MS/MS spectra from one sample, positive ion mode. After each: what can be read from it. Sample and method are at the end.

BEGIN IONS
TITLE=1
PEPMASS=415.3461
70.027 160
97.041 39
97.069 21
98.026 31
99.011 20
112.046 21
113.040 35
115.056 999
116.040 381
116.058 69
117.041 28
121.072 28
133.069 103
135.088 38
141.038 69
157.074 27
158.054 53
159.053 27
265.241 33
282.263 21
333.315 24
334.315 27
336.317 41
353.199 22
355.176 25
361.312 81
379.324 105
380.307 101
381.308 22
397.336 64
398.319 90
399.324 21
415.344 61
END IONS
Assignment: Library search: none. Formula: undetermined. Precursor loses H2O + NH3 to 380.307, 2 H2O to 379.324. RT 311 s.

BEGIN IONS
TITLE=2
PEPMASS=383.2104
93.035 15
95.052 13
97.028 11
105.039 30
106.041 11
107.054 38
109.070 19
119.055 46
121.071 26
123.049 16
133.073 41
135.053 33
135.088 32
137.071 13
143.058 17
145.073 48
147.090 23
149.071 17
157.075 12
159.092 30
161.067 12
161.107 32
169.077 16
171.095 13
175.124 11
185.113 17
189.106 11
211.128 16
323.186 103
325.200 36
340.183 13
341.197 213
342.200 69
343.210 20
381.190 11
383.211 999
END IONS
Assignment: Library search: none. Formula: undetermined. By mass alone: 161.107 C10H13N2+, 159.092 C10H11N2+, 137.071 C7H9N2O+. RT 305 s.

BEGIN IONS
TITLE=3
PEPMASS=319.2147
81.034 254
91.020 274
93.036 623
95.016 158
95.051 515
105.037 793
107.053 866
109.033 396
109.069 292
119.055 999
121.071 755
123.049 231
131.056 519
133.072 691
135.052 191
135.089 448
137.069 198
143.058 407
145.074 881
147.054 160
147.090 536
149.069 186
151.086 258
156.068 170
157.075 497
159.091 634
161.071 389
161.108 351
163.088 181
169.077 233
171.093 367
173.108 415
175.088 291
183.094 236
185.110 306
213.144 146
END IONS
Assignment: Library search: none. Formula: undetermined. By mass alone: 161.108 C10H13N2+, 159.091 C10H11N2+, 81.034 C5H5O+. Possible markers: 159.091 (tryptophan immonium). RT 316 s.

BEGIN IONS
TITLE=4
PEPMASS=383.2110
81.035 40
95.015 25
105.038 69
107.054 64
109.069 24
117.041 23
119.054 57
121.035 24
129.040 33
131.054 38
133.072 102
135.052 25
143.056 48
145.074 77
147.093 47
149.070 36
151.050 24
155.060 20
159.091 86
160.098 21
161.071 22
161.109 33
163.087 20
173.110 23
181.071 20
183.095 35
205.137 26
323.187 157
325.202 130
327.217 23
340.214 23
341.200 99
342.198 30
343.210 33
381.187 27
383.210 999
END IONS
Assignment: Best ion formula, uncertain: C26H27N2O+. Possibly formed in the source. RT 308 s.

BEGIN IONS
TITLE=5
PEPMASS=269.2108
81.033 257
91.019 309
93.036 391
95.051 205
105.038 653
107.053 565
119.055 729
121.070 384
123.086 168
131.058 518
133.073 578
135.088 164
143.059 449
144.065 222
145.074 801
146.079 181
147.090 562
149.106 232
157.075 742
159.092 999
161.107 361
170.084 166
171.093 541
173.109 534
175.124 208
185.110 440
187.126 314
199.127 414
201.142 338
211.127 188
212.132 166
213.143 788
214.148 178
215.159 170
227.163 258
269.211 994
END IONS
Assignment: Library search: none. Formula: undetermined. Precursor loses C3H6 to 227.163. RT 308 s.

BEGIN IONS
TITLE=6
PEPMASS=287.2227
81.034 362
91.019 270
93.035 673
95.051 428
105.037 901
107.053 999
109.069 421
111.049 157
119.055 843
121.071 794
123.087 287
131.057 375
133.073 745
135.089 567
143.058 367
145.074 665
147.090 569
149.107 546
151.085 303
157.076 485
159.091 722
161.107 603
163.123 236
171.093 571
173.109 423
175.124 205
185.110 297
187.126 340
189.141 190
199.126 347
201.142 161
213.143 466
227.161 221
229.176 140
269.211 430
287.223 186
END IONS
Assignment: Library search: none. Formula: undetermined. Precursor loses H2O to 269.211. By mass alone: 163.123 C10H15N2+, 161.107 C10H13N2+, 159.091 C10H11N2+, 157.076 C10H9N2+, 149.107 C9H13N2+, 81.034 C5H5O+. Possible markers: 159.091 (tryptophan immonium). RT 307 s.

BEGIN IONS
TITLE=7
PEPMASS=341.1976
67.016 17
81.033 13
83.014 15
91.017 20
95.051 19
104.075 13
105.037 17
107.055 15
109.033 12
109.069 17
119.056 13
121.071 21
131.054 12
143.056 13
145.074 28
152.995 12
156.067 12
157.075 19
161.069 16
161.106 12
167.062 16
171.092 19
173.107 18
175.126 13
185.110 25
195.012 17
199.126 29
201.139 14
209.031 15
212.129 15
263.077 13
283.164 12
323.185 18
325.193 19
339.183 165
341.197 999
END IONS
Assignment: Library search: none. Ranked ion formulas (unconfirmed): C19H25N4O2+, score 0.20. By mass alone: 173.107 C11H13N2+. RT 306 s.

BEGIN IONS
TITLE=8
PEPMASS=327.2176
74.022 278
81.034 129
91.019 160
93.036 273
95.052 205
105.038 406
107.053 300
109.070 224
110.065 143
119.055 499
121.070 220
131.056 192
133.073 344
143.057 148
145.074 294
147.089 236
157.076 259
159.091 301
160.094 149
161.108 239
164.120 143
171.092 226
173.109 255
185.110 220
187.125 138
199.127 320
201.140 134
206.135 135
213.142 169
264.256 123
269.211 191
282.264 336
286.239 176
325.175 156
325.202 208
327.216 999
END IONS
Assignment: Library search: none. Formula: undetermined. By mass alone: 171.092 C11H11N2+, 161.108 C10H13N2+, 157.076 C10H9N2+, 81.034 C5H5O+. RT 310 s.

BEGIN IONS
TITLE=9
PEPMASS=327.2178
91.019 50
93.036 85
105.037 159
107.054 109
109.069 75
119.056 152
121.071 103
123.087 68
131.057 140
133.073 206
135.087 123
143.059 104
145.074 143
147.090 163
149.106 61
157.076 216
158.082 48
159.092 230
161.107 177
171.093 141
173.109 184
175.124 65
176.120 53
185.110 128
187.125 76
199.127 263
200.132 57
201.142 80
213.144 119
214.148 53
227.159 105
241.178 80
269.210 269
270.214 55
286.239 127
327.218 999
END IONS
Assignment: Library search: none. Formula: undetermined. By mass alone: 161.107 C10H13N2+, 159.092 C10H11N2+, 157.076 C10H9N2+. Possible markers: 159.092 (tryptophan immonium). RT 311 s.

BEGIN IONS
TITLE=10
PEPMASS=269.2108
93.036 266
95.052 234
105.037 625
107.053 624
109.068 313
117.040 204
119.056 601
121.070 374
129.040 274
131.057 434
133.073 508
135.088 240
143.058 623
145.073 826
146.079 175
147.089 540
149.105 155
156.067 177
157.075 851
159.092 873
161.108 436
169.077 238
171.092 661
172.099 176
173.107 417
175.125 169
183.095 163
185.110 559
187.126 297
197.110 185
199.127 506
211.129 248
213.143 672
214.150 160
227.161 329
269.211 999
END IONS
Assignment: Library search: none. Formula: undetermined. RT 310 s.

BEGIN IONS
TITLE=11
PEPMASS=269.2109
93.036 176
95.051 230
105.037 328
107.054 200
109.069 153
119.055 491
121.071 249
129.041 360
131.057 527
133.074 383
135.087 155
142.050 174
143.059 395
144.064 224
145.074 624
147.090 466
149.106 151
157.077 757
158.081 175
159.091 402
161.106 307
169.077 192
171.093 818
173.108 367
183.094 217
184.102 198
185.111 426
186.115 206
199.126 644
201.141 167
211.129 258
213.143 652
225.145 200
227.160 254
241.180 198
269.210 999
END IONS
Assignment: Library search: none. Formula: undetermined. Precursor loses C2H4 to 241.180. RT 311 s.

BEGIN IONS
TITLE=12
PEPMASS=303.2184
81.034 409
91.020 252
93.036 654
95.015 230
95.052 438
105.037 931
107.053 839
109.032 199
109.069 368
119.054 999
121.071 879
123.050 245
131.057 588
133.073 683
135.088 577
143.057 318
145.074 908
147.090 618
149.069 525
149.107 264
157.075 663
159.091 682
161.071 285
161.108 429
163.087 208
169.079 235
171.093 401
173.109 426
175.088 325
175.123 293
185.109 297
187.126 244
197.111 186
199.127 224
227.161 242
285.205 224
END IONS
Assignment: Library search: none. Formula: undetermined. By mass alone: 161.108 C10H13N2+, 159.091 C10H11N2+, 149.107 C9H13N2+, 81.034 C5H5O+. Possible markers: 159.091 (tryptophan immonium). RT 306 s.

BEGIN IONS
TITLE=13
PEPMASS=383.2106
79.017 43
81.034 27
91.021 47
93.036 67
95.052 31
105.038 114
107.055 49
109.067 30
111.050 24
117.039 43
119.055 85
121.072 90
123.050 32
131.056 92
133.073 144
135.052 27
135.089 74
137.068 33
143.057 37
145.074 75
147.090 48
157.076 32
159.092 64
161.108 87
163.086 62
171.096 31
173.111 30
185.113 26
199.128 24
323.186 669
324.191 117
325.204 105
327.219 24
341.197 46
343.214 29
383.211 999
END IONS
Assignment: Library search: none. Formula: undetermined. By mass alone: 161.108 C10H13N2+, 159.092 C10H11N2+, 79.017 C5H3O+. RT 313 s.

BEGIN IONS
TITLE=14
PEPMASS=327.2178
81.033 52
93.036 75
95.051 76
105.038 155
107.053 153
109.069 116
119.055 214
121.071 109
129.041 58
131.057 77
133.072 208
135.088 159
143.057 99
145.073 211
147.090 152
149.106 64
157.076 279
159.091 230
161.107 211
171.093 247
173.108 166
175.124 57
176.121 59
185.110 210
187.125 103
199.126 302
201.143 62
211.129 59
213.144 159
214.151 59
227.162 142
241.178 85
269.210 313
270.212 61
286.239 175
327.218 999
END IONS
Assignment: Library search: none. Formula: undetermined. By mass alone: 161.107 C10H13N2+, 159.091 C10H11N2+, 157.076 C10H9N2+. Possible markers: 159.091 (tryptophan immonium). RT 312 s.

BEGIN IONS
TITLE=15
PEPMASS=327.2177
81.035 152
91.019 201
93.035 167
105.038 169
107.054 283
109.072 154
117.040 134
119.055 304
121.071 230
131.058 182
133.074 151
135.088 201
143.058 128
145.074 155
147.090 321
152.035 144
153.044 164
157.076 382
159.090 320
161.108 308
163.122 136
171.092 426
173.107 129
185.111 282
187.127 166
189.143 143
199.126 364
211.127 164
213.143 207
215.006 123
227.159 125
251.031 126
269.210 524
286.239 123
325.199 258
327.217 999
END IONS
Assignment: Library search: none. Formula: undetermined. By mass alone: 173.107 C11H13N2+, 157.076 C10H9N2+. RT 314 s.

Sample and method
Source: Sarcophyton glaucum
MS platform: maXis
Preparation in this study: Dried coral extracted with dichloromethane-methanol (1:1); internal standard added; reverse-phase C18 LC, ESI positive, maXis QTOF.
Material: soft coral tissue, dried
Method: C18 reverse phase, ESI positive, maXis
Extract: dichloromethane-methanol (1:1)
Genotype: clade F
Latitude and longitude as deposited: 7.08 N, 134.26 E
Dataset: Sarcophyton coral samples from Palau
MassIVE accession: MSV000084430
